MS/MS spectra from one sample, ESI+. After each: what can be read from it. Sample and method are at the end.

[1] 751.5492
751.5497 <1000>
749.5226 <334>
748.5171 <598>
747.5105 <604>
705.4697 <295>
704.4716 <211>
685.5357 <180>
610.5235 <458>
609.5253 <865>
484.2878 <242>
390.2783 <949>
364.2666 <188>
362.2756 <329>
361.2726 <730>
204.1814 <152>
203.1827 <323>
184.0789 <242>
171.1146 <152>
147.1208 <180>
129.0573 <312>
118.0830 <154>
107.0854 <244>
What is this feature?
Best ion formula, uncertain: C43H77NO7P+. The selected precursor is its M+1 isotope peak. Retention 14.1 min.

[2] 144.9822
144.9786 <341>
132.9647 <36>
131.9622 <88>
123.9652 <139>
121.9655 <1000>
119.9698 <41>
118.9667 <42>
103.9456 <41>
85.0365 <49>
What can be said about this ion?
Reads as inorganic or metal-containing ion. Retention 14.1 min.

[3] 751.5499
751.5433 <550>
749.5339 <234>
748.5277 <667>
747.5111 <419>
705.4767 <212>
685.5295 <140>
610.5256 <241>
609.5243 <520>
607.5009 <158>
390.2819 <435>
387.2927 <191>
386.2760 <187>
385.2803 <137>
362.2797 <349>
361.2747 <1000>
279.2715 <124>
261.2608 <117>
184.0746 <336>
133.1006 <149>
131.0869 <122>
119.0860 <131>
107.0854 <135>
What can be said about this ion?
Best ion formula, uncertain: C43H77NO7P+. The selected precursor is its M+1 isotope peak. Retention 14.1 min.

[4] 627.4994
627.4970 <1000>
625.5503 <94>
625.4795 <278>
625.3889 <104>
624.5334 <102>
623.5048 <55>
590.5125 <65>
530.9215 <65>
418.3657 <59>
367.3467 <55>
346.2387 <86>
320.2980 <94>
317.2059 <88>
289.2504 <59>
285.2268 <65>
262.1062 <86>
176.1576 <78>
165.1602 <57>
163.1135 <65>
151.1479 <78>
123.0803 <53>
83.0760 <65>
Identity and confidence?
Small ions: 151.1479 C11H19+. No formula scored well. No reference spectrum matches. Retention 14.2 min.

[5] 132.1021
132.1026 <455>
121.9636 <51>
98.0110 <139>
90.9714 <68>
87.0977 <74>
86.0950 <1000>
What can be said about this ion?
Composition C6H14NO2+; not identified further. Retention 14.2 min.

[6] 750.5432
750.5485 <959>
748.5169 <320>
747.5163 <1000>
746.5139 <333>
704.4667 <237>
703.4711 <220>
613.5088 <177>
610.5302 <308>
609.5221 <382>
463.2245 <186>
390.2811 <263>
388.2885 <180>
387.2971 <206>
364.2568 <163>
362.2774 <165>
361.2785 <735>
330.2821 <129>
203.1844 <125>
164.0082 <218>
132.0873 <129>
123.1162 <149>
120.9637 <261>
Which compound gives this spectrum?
Losses from the precursor: C2H8NO4P to 609.5221. Small ions: 123.1162 C9H15+. No formula scored well. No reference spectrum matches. Retention 14.3 min.

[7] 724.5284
724.5258 <1000> "C41H75NO7P+ precursor"
687.4412 <53>
686.4460 <109>
685.4354 <424>
666.4793 <63>
584.5124 <95> "C35H71NO3P+"
583.5138 <304>
542.4849 <28>
485.2844 <60>
484.2795 <103> "C25H43NO6P+"
441.2434 <29>
365.2645 <80>
364.2629 <280>
362.2806 <213>
361.2775 <709> "C26H35N+•"
279.2757 <52>
266.2845 <62> "C18H36N+"
203.1856 <40>
180.0397 <29>
145.1003 <60> "C11H13+"
129.0565 <49>
121.0986 <62>
Identity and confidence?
C41H75NO7P+; most likely C41H74NO7P as [M+H]+. No structure assigned. Retention 14.0 min.

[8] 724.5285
724.5299 <1000> "C41H75NO7P+ precursor"
722.4830 <50>
687.4499 <47>
686.4380 <143>
685.4329 <381>
666.4863 <98> "C38H69NO6P+"
584.5101 <134>
583.5089 <291> "C39H67O3+"
542.4898 <50>
484.2845 <163> "C25H43NO6P+"
438.3005 <48>
365.2734 <65>
364.2626 <344>
363.2852 <58>
362.2803 <177>
361.2746 <927> "C23H37O3+"
279.2698 <105>
266.2840 <46> "C18H36N+"
203.1835 <52>
185.1303 <53>
147.1142 <48>
107.0855 <47> "C8H11+"
Annotation?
C41H75NO7P+; most likely C41H74NO7P as [M+H]+. No structure assigned. Retention 14.0 min.

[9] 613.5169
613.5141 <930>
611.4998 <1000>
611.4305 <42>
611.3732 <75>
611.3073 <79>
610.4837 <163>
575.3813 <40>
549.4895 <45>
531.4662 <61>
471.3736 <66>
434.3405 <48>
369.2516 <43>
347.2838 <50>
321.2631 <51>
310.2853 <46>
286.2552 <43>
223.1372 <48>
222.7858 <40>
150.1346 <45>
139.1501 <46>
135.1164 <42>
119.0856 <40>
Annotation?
Best ion formula, uncertain: C40H69O4+. This scan alone may not settle the call. Retention 14.1 min.

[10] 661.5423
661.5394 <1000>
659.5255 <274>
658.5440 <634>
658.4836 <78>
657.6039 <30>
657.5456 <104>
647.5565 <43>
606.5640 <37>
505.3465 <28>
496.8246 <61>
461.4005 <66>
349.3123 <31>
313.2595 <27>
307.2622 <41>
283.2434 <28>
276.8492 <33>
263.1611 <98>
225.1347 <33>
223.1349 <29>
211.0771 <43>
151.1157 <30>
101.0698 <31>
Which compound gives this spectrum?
Best ion formula, uncertain: C41H73O6+. Retention 14.3 min.

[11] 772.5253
772.5267 <1000> "C43H76NNaO7P+ precursor"
770.5093 <138>
769.5065 <249>
768.4810 <224>
730.4721 <105>
729.4800 <201> "C41H71NaO7P+"
726.4525 <65>
635.5121 <59>
633.5360 <99>
631.5076 <133>
610.5298 <75>
609.5248 <112>
592.5574 <65>
463.2426 <57> "C23H39NNaO5P+•"
385.2749 <54> "C25H37O3+"
329.2478 <98> "C22H33O2+"
292.2979 <59>
184.0734 <219>
167.9829 <110> "C4H4NNaO3P+"
164.0066 <179>
121.1010 <111> "C9H13+"
120.9658 <64>
Which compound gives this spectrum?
Composition C43H76NNaO7P+; not identified further. This ion alone may not settle the call. Retention 14.0 min.

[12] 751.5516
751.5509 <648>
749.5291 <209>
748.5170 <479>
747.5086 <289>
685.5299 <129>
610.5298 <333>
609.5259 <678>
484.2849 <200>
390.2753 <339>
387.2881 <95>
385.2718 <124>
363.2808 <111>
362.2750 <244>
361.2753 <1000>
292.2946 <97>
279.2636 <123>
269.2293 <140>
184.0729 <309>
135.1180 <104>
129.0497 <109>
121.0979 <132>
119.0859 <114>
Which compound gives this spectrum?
Best ion formula, uncertain: C43H77NO7P+. The selected precursor is its M+1 isotope peak. Retention 14.1 min.

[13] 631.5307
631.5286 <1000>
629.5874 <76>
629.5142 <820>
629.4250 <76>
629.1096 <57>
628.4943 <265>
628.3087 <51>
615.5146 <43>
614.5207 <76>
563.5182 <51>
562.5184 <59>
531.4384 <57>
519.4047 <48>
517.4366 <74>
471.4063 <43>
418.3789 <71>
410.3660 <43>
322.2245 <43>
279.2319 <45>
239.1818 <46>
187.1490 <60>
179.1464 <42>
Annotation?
Best ion formula, uncertain: C40H71O5+. Retention 14.3 min.

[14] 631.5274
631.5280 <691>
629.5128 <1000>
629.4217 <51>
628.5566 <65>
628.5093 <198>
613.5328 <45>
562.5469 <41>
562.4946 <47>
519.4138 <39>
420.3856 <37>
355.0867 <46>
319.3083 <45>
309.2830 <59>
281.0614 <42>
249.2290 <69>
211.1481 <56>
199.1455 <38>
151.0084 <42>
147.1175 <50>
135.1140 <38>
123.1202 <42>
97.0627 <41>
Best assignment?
Best ion formula, uncertain: C40H71O5+. This scan alone may not settle the call. Retention 14.3 min.

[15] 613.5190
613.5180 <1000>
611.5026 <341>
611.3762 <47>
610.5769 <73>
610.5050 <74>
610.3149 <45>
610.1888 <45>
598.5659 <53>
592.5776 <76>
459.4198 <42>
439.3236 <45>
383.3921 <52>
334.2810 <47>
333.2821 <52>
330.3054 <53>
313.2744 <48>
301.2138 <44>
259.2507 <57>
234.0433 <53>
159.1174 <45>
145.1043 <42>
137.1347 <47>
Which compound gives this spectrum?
Best ion formula, uncertain: C40H69O4+. Retention 14.3 min.

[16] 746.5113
746.5098 <1000> "C43H73NO7P+ precursor"
744.8501 <89>
744.5844 <22>
743.8599 <26>
743.5556 <35>
704.4648 <98> "C40H67NO7P+"
703.4700 <222> "C41H68O7P+"
609.5239 <76> "C41H69O3+"
607.5018 <21>
606.5148 <28>
605.4903 <76>
602.5156 <48> "C38H68NO4+"
601.5165 <43> "C39H69O4+"
583.5150 <29>
463.2242 <32> "C25H36O6P+"
417.2317 <21>
390.2780 <47>
361.2726 <149> "C23H37O3+"
279.2679 <63> "C19H35O+"
164.0077 <173>
133.0990 <42>
120.9662 <51>
Annotation?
Probably PE O-38:8, C43H72NO7P, as [M+H]+. Retention 14.2 min.

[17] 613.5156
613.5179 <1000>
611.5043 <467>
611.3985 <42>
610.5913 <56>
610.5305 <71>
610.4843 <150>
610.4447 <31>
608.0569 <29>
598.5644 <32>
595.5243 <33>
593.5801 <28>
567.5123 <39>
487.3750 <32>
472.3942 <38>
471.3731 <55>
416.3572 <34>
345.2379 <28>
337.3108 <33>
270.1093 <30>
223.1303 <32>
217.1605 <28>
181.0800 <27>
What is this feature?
Best ion formula, uncertain: C38H70NaO4+. This scan alone may not settle the call. Retention 14.3 min.

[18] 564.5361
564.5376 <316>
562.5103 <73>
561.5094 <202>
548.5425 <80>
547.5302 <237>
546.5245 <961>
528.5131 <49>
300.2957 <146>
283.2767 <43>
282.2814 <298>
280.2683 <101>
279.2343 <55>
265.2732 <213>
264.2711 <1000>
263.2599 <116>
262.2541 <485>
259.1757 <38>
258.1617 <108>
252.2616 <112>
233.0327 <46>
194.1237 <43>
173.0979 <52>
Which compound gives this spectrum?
Composition C36H70NO3+; not identified further. This scan alone may not settle the call. Retention 14.0 min.

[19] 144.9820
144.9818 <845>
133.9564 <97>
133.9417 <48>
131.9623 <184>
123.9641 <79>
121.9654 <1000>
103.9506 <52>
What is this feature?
Reads as inorganic or metal-containing ion. Retention 14.0 min.

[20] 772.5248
772.5284 <1000> "C43H76NNaO7P+ precursor"
770.5077 <242>
769.6030 <122>
769.4957 <550>
768.5875 <84>
768.5459 <86>
768.4894 <267>
754.6144 <154>
731.4928 <91>
730.4879 <352> "C41H72NaO7P+•"
729.4807 <371> "C41H71NaO7P+"
635.5062 <84> "C42H67O4+"
633.5283 <82>
631.5055 <238>
627.5218 <103>
575.5469 <82>
385.2711 <84>
185.9923 <84> "C4H6NNaO4P+"
184.0716 <181>
167.9818 <103> "C4H4NNaO3P+"
164.0097 <196>
145.9963 <112>
Which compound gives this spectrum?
Best ion formula, uncertain: C43H76NNaO7P+. This ion alone may not settle the call. Retention 14.1 min.

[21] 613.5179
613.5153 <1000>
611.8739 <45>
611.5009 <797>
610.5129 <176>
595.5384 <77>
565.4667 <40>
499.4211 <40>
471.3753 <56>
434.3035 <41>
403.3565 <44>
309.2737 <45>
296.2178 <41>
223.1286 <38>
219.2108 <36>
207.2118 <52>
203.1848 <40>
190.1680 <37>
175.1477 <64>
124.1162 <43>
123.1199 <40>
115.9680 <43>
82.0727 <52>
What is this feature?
Best ion formula, uncertain: C40H69O4+. This scan alone may not settle the call. Retention 14.2 min.

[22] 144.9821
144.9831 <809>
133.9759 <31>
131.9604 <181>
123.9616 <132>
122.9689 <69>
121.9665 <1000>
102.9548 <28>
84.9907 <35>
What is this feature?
Reads as inorganic or metal-containing ion. Retention 14.0 min.

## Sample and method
Species: Mus musculus
MS platform: maXis
Treatment: high-fat diet
Material: feces
Time: 6 months
Genotype: Iga knockout
Extract: ethanol-water (9:1)
Health: obese no IgA
Strain: C57Bl/6
Antibiotics: none
Method: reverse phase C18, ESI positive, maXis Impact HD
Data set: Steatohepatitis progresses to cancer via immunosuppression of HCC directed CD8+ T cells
